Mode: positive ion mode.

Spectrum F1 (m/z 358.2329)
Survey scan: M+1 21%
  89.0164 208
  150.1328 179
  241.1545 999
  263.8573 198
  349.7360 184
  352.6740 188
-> Tentative composition C17H32N3O5+. (p = 0.52). It comes off at 6.0 min. CE 50.
Assigned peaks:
241.1545: C12H21N2O3+

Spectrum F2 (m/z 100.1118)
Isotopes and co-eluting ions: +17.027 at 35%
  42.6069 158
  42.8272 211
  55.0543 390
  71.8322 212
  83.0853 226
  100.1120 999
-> Composition C6H14N+; not identified further. (p = 1.00). It comes off at 6.0 min. CE 50.
Assigned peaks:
55.0543: C4H7+ (C2H7N lost)
83.0853: C6H11+ (NH3 lost)
100.1120: precursor

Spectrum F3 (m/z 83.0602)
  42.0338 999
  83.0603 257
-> Composition C4H7N2+; not identified further. This scan alone may not settle the call. (p = 0.98). It comes off at 6.0 min. CE 50.
Assigned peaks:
42.0338: C2H4N+ (C2H3N lost)
83.0603: precursor

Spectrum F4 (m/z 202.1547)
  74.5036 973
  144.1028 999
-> Composition C9H20N3O2+; not identified further. This scan alone may not settle the call. The spectrum may be mixed. It comes off at 6.0 min. CE 50.

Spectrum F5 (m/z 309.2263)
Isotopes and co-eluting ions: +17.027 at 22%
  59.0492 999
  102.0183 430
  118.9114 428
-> Tentative composition C15H33O6+. (p = 0.51). It comes off at 6.0 min. CE 50.
Assigned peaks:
59.0492: C3H7O+
Ranked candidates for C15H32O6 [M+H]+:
PPG (5), CC(O)COC(C)COC(C)COC(C)COC(C)CO (42%)
other (58%)

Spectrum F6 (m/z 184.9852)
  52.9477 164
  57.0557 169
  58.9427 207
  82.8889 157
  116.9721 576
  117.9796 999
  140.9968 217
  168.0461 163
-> Reads as inorganic or metal-containing ion. (p = 0.80). It comes off at 6.1 min. CE 50.

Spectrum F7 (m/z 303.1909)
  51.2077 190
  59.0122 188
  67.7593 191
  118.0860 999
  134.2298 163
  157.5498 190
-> Composition C14H27N2O5+; not identified further. This scan alone may not settle the call. (p = 0.97). It comes off at 6.1 min. CE 50.
Assigned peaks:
59.0122: C2H3O2+
118.0860: C5H12NO2+

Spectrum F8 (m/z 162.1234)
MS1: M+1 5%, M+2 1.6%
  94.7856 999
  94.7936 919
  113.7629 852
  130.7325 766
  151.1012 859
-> Composition C6H16N3O2+; not identified further. This scan alone may not settle the call. Much of the strong signal is not assigned to this ion. It comes off at 6.1 min. CE 50.

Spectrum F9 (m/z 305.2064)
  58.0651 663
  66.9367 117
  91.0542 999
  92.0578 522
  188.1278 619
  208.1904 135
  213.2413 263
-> Tentative composition C14H29N2O5+. (p = 0.50) The spectrum may be mixed. It comes off at 6.1 min. CE 50.
Assigned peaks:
58.0651: C3H8N+
91.0542: C7H7+
188.1278: C9H18NO3+

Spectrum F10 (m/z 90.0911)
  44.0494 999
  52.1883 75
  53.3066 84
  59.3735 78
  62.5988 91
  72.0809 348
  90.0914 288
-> C4H12NO+; most likely C4H11NO as [M+H]+. No structure assigned. (p = 0.99) The spectrum may be mixed. It comes off at 6.1 min. CE 50.
Assigned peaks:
44.0494: C2H6N+ (C2H6O lost)
72.0809: C4H10N+ (H2O lost)
90.0914: precursor
Ranked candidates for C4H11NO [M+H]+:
Dimethylethanolamine, CN(C)CCO (38%)
2-(ethylamino)ethanol, CCNCCO (12%)
3-(methylamino)propan-1-ol, CNCCCO (4%)
other (46%)

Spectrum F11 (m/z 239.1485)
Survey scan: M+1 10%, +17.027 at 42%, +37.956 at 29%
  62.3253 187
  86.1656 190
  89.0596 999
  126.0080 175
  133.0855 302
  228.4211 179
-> C10H23O6+; most likely C10H22O6 as [M+H]+. No structure assigned. (p = 0.73). It comes off at 6.1 min. CE 50.
Assigned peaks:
89.0596: C4H9O2+
133.0855: C6H13O3+
Ranked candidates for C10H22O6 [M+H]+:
pentaethylene glycol, OCCOCCOCCOCCOCCO (46%)
COCC(O)COCCOCCOCCO (4%)
other (50%)

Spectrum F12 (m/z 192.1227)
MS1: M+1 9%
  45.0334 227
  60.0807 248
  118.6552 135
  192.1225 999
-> Composition C8H18NO4+; not identified further. (p = 0.99). It comes off at 6.1 min. CE 50.
Assigned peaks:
45.0334: C2H5O+
60.0807: C3H10N+
192.1225: precursor

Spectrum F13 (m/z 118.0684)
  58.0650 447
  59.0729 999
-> Tentative composition C5H12NS+. (p = 0.59) The spectrum may be mixed. It comes off at 6.1 min. CE 50.
Assigned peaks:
58.0650: C3H8N+ (C2H4S lost)

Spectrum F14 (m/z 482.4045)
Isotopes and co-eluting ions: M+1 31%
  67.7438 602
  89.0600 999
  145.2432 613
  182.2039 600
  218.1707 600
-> Tentative composition C25H56NO7+. This scan alone may not settle the call. Much of the strong signal is not assigned to this ion. It comes off at 6.1 min. CE 50.

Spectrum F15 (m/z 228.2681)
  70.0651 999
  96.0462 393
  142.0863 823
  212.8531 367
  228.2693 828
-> Tentative composition C15H34N+. The spectrum may be mixed. It comes off at 6.1 min. CE 50.

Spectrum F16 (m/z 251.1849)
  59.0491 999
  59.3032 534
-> Tentative composition C12H27O5+. This scan alone may not settle the call. (p = 0.77). It comes off at 6.1 min. CE 50.
Assigned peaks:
59.0491: C3H7O+
Ranked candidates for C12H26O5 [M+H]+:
Tetrapropylene glycol, CC(O)COC(C)COC(C)COC(C)CO (27%)
other (73%)

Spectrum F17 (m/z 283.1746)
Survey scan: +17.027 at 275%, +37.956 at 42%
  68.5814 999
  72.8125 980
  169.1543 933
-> Composition C12H27O7+; not identified further. This scan alone may not settle the call. Much of the strong signal is not assigned to this ion. It comes off at 6.1 min. CE 50.

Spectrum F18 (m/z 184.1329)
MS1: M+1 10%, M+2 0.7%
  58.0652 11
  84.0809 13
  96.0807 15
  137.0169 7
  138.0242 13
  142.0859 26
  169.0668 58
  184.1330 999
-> Tentative composition C10H18NO2+. It comes off at 6.1 min. CE 50.

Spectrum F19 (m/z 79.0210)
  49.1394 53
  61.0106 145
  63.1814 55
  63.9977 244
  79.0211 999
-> C2H6OS, seen as [M+H]+; assigned to Dimethyl sulfoxide, C[S+](C)[O-]. (p = 0.90). It comes off at 6.1 min. CE 50.
Assigned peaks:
61.0106: C2H5S+ (H2O lost)
79.0211: precursor
Ranked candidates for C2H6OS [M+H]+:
Dimethyl sulfoxide, C[S+](C)[O-] (90%)
other (10%)

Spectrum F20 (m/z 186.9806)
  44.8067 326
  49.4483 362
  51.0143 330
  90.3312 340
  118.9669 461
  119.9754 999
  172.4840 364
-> Reads as inorganic or metal-containing ion. This scan alone may not settle the call. (p = 0.78). It comes off at 6.1 min. CE 50.

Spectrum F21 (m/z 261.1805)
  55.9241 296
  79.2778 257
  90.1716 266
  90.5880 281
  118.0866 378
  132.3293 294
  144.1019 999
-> C12H25N2O4+; most likely C12H24N2O4 as [M+H]+. No structure assigned. Much of the strong signal is not assigned to this ion. It comes off at 6.1 min. CE 50.

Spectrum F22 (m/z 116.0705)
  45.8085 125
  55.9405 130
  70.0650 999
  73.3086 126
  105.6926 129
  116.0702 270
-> Likely Proline, O=C(O)C1CCCN1 (C5H9NO2, [M+H]+). This scan alone may not settle the call. (p = 0.89). It comes off at 6.1 min. CE 50.
Assigned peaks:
70.0650: C4H8N+ pyrrolinium (proline/pyrrolidine immonium)
116.0702: precursor
Ranked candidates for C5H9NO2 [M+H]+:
Proline, O=C(O)C1CCCN1 (89%)
other (11%)

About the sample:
Organism or sample type: Homo sapiens (uninfected)
Instrument: Thermo Orbitrap Exploris 240
Dose: 41 µM
Time: 8 h
Material: red blood cells
Health: uninfected
Sample: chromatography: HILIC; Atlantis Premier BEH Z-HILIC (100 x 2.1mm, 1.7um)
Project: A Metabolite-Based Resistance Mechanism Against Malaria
